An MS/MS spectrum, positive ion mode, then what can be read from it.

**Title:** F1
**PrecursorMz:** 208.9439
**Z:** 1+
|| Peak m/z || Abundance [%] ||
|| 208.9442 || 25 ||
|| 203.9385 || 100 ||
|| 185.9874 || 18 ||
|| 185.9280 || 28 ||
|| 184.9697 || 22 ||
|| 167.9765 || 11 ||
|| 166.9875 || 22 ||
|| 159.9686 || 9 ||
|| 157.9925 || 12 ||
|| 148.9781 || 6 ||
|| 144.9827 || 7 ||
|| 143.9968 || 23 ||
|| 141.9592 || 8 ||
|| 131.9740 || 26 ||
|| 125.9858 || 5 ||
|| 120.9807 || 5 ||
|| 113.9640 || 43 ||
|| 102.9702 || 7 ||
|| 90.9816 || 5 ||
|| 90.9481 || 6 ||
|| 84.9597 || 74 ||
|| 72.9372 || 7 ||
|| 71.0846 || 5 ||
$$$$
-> Likely inorganic or metal-containing ion. Eluted at 12.4 min.

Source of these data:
Instrument: Q Exactive
Study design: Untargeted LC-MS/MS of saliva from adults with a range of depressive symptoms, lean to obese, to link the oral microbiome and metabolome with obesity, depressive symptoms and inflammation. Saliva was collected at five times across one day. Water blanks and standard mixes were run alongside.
Sample: run type: blank
Dataset: SEED - Saliva Dataset
Accession: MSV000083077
